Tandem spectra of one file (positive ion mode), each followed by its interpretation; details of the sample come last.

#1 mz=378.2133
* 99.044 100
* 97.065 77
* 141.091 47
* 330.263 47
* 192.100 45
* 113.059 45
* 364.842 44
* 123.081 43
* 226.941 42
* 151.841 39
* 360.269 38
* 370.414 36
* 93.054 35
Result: Best ion formula, uncertain: C17H32NO8+. The call may need more than this one scan. RT 3.5 min.

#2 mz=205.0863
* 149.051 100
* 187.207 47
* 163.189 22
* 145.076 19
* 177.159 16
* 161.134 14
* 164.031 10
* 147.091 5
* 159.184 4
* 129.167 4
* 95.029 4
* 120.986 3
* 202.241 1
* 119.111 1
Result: Best ion formula, uncertain: C12H13O3+. This scan alone may not settle the call. Much of the strong signal is not assigned to this ion. RT 3.7 min.

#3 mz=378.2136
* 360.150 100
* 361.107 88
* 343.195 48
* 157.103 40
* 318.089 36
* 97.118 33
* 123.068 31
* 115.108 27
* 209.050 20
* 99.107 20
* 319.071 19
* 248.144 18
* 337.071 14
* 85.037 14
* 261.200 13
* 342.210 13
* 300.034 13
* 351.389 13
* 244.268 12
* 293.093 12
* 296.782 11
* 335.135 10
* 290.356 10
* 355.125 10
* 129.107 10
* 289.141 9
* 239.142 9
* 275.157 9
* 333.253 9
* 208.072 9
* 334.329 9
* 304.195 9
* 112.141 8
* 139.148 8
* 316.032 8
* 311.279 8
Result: Fragments with one fitting formula: 157.103 C12H13+, 139.148 C10H19+. RT 3.8 min.

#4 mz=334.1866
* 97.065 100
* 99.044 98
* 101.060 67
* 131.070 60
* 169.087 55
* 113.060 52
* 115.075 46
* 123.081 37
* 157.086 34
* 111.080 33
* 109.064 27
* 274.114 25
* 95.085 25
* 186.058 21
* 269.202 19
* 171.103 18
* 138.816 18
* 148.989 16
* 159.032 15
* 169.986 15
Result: Ion C15H28NO7+, likely [M+NH4]+ of C15H24O7; structure open. This scan alone may not settle the call. RT 3.5 min.

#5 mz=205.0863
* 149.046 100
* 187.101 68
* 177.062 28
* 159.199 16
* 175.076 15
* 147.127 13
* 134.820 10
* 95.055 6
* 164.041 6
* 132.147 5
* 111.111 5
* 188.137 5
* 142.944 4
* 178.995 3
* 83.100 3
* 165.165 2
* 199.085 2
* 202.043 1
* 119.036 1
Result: Losses from the precursor: CH2O to 175.076. Best ion formula, uncertain: C12H13O3+. This scan alone may not settle the call. Much of the strong signal is not assigned to this ion. RT 3.5 min.

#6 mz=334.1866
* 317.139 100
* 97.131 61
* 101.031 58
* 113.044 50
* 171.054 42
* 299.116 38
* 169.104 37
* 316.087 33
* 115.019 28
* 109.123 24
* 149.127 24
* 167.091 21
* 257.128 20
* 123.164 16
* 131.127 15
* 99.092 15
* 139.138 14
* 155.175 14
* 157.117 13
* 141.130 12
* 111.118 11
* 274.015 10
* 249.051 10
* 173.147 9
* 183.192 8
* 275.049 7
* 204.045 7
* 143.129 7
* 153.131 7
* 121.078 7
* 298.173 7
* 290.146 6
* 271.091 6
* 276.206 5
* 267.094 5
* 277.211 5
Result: Composition C15H28NO7+; not identified further. This scan alone may not settle the call. Much of the strong signal is not assigned to this ion. RT 3.5 min.

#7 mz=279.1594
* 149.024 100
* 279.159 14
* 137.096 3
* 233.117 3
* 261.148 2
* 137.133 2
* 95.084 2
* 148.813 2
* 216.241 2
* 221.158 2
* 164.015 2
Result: Tentatively Dibutyl phthalate, CCCCOC(=O)c1ccccc1C(=O)OCCCC or a related isomer (C16H22O4, [M+H]+). Likely class: Benzene and substituted derivatives. RT 3.8 min.
Structure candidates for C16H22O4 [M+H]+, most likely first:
Dibutyl phthalate, CCCCOC(=O)c1ccccc1C(=O)OCCCC, p=0.51
Diisobutyl phthalate, CC(C)COC(=O)c1ccccc1C(=O)OCC(C)C, p=0.07
MEHP, CCCCC(CC)COC(=O)c1ccccc1C(=O)O, p=0.05
not listed, p=0.37

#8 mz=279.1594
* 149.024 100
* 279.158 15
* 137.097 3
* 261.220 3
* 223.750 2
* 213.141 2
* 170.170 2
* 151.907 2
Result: Tentatively Dibutyl phthalate, CCCCOC(=O)c1ccccc1C(=O)OCCCC or a related isomer (C16H22O4, [M+H]+). Likely class: Benzene and substituted derivatives. RT 4.0 min.
Structure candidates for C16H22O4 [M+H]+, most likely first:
Dibutyl phthalate, CCCCOC(=O)c1ccccc1C(=O)OCCCC, p=0.51
Diisobutyl phthalate, CC(C)COC(=O)c1ccccc1C(=O)OCC(C)C, p=0.07
MEHP, CCCCC(CC)COC(=O)c1ccccc1C(=O)O, p=0.05
not listed, p=0.37

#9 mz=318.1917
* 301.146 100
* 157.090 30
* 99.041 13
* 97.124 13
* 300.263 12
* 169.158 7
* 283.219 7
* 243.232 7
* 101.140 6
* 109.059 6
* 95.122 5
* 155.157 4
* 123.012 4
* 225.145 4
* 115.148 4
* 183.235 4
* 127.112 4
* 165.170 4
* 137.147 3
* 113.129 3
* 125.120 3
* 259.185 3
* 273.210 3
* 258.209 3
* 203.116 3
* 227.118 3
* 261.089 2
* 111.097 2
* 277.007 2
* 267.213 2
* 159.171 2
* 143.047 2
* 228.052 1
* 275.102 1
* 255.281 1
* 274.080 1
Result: Composition C15H28NO6+; not identified further. This scan alone may not settle the call. Much of the strong signal is not assigned to this ion. RT 3.7 min.

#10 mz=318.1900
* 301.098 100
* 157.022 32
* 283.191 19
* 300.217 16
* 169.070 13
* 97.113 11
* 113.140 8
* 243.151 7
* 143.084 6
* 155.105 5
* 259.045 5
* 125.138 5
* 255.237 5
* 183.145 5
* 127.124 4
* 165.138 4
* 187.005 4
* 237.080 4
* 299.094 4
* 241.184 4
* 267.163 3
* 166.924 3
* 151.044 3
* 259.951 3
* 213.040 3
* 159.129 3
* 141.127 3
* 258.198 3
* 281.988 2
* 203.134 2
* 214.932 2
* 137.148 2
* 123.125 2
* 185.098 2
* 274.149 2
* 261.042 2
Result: Composition C15H28NO6+; not identified further. This scan alone may not settle the call. Much of the strong signal is not assigned to this ion. RT 3.5 min.

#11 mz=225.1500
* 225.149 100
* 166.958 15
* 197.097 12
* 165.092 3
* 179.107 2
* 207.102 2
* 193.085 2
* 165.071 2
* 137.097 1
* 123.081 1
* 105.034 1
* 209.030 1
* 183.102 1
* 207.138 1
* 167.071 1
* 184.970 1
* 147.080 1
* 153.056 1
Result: Losses from the precursor: C2H6O to 179.107. Best ion formula, uncertain: C13H21O3+. The call may need more than this one scan. RT 4.1 min.

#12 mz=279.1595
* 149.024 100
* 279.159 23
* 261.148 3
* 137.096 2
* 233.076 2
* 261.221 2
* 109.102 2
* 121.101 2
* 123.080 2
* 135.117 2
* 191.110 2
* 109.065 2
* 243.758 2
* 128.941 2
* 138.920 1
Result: Tentatively Dibutyl phthalate, CCCCOC(=O)c1ccccc1C(=O)OCCCC or a related isomer (C16H22O4, [M+H]+). Likely class: Benzene and substituted derivatives. RT 3.4 min.
Structure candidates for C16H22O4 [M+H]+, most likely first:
Dibutyl phthalate, CCCCOC(=O)c1ccccc1C(=O)OCCCC, p=0.51
Diisobutyl phthalate, CC(C)COC(=O)c1ccccc1C(=O)OCC(C)C, p=0.07
MEHP, CCCCC(CC)COC(=O)c1ccccc1C(=O)O, p=0.05
not listed, p=0.37

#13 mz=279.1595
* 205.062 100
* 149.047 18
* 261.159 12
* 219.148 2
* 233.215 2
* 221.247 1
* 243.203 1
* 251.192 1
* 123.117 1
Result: Composition C16H23O4+; not identified further. This scan alone may not settle the call. Much of the strong signal is not assigned to this ion. RT 3.4 min.

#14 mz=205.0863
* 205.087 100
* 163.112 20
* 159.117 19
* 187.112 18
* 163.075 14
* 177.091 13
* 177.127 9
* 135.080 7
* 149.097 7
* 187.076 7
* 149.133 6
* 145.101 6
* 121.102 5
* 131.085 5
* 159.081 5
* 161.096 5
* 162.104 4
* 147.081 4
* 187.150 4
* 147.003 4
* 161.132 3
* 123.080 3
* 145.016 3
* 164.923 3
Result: Losses from the precursor: H2O to 187.076, CO to 177.091, C2H2O to 163.075, C2H2O3 to 131.085. Best ion formula, uncertain: C12H13O3+. This scan alone may not settle the call. RT 3.9 min.

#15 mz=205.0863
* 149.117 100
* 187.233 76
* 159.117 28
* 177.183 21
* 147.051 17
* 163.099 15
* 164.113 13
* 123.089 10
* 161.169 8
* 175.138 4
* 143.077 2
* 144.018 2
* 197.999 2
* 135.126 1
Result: Best ion formula, uncertain: C12H13O3+. This scan alone may not settle the call. Much of the strong signal is not assigned to this ion. RT 3.9 min.

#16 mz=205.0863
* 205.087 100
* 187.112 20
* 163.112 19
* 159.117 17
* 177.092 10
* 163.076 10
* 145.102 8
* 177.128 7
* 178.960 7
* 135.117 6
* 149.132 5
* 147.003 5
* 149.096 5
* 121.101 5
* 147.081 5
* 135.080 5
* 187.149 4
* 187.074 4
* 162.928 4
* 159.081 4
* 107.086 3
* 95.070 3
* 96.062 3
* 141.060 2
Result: Losses from the precursor: CO to 177.092, C2H2O to 163.076, CH2O2 to 159.081. Best ion formula, uncertain: C12H13O3+. This scan alone may not settle the call. RT 3.5 min.

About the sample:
Acquired on: LTQ Velos ETD
Study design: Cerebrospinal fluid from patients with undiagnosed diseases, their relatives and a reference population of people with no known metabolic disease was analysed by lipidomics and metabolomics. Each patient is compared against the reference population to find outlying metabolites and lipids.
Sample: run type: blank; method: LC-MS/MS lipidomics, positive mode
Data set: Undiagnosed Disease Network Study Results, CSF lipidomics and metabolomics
